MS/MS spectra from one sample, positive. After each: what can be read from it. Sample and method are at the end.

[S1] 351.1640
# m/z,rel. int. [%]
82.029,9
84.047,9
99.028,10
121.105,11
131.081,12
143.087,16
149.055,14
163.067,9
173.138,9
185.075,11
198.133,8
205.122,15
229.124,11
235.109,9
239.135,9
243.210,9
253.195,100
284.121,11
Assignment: Best ion formula, uncertain: C19H27O4S+. tR 4.4 min.
Peaks: 143.087 = C11H11+; 205.122 = C13H17O2+; 229.124 = C15H17O2+; 243.210 = C18H27+; 253.195 = C19H25+ (loss of H2O4S)

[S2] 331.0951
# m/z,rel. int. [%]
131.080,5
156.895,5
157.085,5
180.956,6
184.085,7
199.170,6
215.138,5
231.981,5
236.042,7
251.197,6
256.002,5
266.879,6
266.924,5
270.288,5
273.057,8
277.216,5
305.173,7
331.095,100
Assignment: Best ion formula, uncertain: C19H16NaO4+. tR 5.5 min.

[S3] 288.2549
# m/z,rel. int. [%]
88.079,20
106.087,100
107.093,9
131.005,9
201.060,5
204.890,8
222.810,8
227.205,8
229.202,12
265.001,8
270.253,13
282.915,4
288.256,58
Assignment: Likely Lauryl diethanolamide, CCCCCCCCCCCC(=O)N(CCO)CCO or a close isomer (C16H33NO3, [M+H]+). This scan alone may not settle the call. tR 6.2 min.
Structure candidates for C16H33NO3 [M+H]+, most likely first: Lauryl diethanolamide, CCCCCCCCCCCC(=O)N(CCO)CCO: 0.32; other: 0.68
Peaks: 106.087 = C4H12NO2+; 288.256 = C16H34NO3+ precursor

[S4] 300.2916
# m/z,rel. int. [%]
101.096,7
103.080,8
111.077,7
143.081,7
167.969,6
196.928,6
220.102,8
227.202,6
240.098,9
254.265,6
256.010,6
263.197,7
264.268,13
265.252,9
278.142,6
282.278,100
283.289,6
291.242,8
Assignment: Ion formula C18H38NO2+; adduct and structure open. tR 6.7 min.

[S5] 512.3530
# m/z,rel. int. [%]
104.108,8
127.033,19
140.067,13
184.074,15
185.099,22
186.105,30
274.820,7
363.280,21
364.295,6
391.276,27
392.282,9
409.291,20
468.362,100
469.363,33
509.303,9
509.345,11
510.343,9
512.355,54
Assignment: Neutral losses: CO2 to 468.362. By mass alone: 104.108 C5H14NO+. tR 7.2 min.

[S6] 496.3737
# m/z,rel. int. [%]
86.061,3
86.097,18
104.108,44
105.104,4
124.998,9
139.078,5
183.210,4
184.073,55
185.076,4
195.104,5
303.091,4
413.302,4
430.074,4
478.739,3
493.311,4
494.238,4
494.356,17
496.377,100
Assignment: Tentatively the lipid LPC O-17:0 (C25H54NO6P, [M+H]+). tR 8.0 min.
Peaks: 86.061 = C4H8NO+; 86.097 = C5H12N+; 104.108 = C5H14NO+; 184.073 = C5H15NO4P+; 195.104 = C11H15O3+; 413.302 = C20H46O6P+ (loss of C5H9N); 496.377 = C25H55NO6P+ precursor

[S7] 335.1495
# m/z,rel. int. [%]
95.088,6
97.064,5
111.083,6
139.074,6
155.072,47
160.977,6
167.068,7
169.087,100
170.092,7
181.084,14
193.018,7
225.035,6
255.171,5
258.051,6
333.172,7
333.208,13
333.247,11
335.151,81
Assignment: Ion C18H23O6+, likely [M+H]+ of C18H22O6; structure open. tR 8.0 min.
Peaks: 97.064 = C6H9O+; 155.072 = C8H11O3+; 169.087 = C9H13O3+; 335.151 = C18H23O6+ precursor

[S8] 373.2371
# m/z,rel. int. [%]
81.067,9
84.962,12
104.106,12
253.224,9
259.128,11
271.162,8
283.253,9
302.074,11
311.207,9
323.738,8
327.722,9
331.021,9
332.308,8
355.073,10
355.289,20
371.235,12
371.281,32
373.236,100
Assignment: By mass alone: 104.106 C5H14NO+. Often a marker: 104.106 (choline); isomers are possible. tR 8.0 min.

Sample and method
Source: Homo sapiens
MS platform: maXis 4G
Preparation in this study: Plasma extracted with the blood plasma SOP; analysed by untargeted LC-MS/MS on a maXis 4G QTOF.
Material: blood plasma
Clinical group: healthy
Project: Nobel twin study blood plasma
Accession: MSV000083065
